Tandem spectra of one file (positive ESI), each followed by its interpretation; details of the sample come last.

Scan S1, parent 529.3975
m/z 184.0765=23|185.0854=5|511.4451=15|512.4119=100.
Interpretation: Best ion formula, uncertain: C32H53N2O4+. This scan alone may not settle the call. Some main peaks are unassigned, so the spectrum may be mixed. RT 469 s.

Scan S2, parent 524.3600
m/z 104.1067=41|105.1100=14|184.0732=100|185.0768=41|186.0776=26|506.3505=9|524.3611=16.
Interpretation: Best ion formula, uncertain: C26H53NO7P+. Class: Glycerophospholipids. What was isolated is the M+2 isotope of that ion. Estimated probability 0.88. RT 470 s.

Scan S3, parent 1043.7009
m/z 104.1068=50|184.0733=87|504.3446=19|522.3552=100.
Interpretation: Peaks explained: 184.0733 C5H15NO4P+, 104.1068 C5H14NO+. Composition C52H105N2O14P2+; not identified further. Class: Glycerophospholipids. Estimated probability 0.99. RT 470 s.

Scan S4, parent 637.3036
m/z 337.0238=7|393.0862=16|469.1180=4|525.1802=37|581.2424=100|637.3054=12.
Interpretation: Neutral losses: C4H8 to 581.2424. Best ion formula, uncertain: C33H51O8P2+. This ion alone may not settle the call. Estimated probability 0.70. RT 485 s.

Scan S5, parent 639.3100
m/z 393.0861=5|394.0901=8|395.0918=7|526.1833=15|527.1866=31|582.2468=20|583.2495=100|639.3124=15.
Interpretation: Neutral losses: C4H8 to 583.2495. Candidate ion formulas, none certain: C31H47N2O12+ (score 0.10, explains 69%). RT 487 s.

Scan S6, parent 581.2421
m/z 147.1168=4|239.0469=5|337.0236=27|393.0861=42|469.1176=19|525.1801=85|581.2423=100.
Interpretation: Neutral losses: C4H8 to 525.1801. Small ions: 147.1168 C11H15+. Candidate ion formulas, none certain: C30H37N4O6S+ (score 0.08, explains 100%). RT 489 s.

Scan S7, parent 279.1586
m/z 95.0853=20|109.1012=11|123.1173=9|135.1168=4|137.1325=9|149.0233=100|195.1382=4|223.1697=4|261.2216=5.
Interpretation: Likely formula C16H22O4 ([M+H]+, ion C16H23O4+). Class: Benzene and substituted derivatives. Estimated probability 0.95. RT 493 s.
Candidates for C16H22O4 [M+H]+, with the chance of each: Dibutyl phthalate, CCCCOC(=O)c1ccccc1C(=O)OCCCC 30%; Diisobutyl phthalate, CC(C)COC(=O)c1ccccc1C(=O)OCC(C)C 7%; MEHP, CCCCC(CC)COC(=O)c1ccccc1C(=O)O 5%; not listed 58%

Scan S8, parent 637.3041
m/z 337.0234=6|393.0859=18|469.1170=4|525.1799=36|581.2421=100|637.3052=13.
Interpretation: Neutral losses: C4H8 to 581.2421. Best ion formula, uncertain: C33H51O8P2+. This ion alone may not settle the call. Estimated probability 0.60. RT 496 s.

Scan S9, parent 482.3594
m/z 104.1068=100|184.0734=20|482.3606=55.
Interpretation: Likely the lipid LPC O-16:0 (C24H52NO6P, [M+H]+). Estimated probability 0.84. RT 497 s.

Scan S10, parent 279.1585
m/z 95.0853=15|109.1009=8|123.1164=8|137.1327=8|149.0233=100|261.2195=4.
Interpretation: Tentatively Dibutyl phthalate, CCCCOC(=O)c1ccccc1C(=O)OCCCC or a related isomer (C16H22O4, [M+H]+). Class: Benzene and substituted derivatives. Estimated probability 0.50. RT 504 s.
Candidates for C16H22O4 [M+H]+, with the chance of each: Dibutyl phthalate, CCCCOC(=O)c1ccccc1C(=O)OCCCC 50%; Diisobutyl phthalate, CC(C)COC(=O)c1ccccc1C(=O)OCC(C)C 7%; MEHP, CCCCC(CC)COC(=O)c1ccccc1C(=O)O 5%; not listed 38%

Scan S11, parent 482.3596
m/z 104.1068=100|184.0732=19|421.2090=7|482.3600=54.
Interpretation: Tentatively the lipid LPC O-16:0 (C24H52NO6P, [M+H]+). This scan alone may not settle the call. Estimated probability 0.62. RT 506 s.

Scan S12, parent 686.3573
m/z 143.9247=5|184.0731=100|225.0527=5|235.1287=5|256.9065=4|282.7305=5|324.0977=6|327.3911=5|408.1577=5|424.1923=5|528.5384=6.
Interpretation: Candidate ion formulas, none certain: C43H48N3O5+ (score 0.08, explains 65%). RT 508 s.

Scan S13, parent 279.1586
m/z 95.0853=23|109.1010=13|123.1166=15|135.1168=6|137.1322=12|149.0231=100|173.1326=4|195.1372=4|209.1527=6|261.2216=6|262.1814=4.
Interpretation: Likely formula C16H22O4 ([M+H]+, ion C16H23O4+). Estimated probability 0.99. RT 515 s.
Candidates for C16H22O4 [M+H]+, with the chance of each: Dibutyl phthalate, CCCCOC(=O)c1ccccc1C(=O)OCCCC 30%; Diisobutyl phthalate, CC(C)COC(=O)c1ccccc1C(=O)OCC(C)C 10%; MEHP, CCCCC(CC)COC(=O)c1ccccc1C(=O)O 4%; not listed 56%

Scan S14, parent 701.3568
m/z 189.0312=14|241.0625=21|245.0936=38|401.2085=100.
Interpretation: Best ion formula, uncertain: C35H59O10P2+. Estimated probability 0.75. RT 523 s.

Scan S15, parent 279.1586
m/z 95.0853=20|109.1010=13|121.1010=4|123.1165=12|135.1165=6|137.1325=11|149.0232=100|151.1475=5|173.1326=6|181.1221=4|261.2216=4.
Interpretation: Main product ions: 149.0232 C8H5O3+, 123.1165 C9H15+, 109.1010 C8H13+, 95.0853 C7H11+. Likely formula C16H22O4 ([M+H]+, ion C16H23O4+). Estimated probability 0.94. RT 523 s.
Candidates for C16H22O4 [M+H]+, with the chance of each: Dibutyl phthalate, CCCCOC(=O)c1ccccc1C(=O)OCCCC 30%; Diisobutyl phthalate, CC(C)COC(=O)c1ccccc1C(=O)OCC(C)C 7%; MEHP, CCCCC(CC)COC(=O)c1ccccc1C(=O)O 5%; not listed 58%

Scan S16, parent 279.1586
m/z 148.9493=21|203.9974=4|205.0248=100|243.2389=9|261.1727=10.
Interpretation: Composition C16H23O4+; not identified further. This scan alone may not settle the call. Some main peaks are unassigned, so the spectrum may be mixed. RT 523 s.

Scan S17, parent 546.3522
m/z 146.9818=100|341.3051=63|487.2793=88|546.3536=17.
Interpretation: Neutral losses: C3H9N to 487.2793. Peaks explained: 487.2793 C23H45NaO7P+, 341.3051 C21H41O3+, 146.9818 C2H5NaO4P+. Likely the lipid LPC 18:0 (C26H54NO7P, [M+Na]+). Estimated probability 0.74. RT 535 s.

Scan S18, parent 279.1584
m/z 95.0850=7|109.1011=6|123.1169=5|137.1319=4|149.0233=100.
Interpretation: Tentatively Dibutyl phthalate, CCCCOC(=O)c1ccccc1C(=O)OCCCC or a related isomer (C16H22O4, [M+H]+). Estimated probability 0.51. RT 539 s.
Candidates for C16H22O4 [M+H]+, with the chance of each: Dibutyl phthalate, CCCCOC(=O)c1ccccc1C(=O)OCCCC 51%; Diisobutyl phthalate, CC(C)COC(=O)c1ccccc1C(=O)OCC(C)C 7%; MEHP, CCCCC(CC)COC(=O)c1ccccc1C(=O)O 5%; not listed 37%

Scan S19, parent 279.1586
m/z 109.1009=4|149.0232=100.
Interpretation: Assigned ions: 149.0232 C8H5O3+, 109.1009 C8H13+. Tentatively Dibutyl phthalate, CCCCOC(=O)c1ccccc1C(=O)OCCCC or a related isomer (C16H22O4, [M+H]+). Class: Benzene and substituted derivatives. Estimated probability 0.52. RT 548 s.
Candidates for C16H22O4 [M+H]+, with the chance of each: Dibutyl phthalate, CCCCOC(=O)c1ccccc1C(=O)OCCCC 52%; Diisobutyl phthalate, CC(C)COC(=O)c1ccccc1C(=O)OCC(C)C 7%; MEHP, CCCCC(CC)COC(=O)c1ccccc1C(=O)O 5%; not listed 36%

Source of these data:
Organism: Homo sapiens
MS platform: LTQ Velos ETD
Study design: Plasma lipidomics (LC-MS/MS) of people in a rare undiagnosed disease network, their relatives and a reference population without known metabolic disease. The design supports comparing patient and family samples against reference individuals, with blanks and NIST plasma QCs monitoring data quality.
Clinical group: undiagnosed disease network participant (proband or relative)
Method: LC-MS/MS lipidomics positive mode
Material: blood plasma
Data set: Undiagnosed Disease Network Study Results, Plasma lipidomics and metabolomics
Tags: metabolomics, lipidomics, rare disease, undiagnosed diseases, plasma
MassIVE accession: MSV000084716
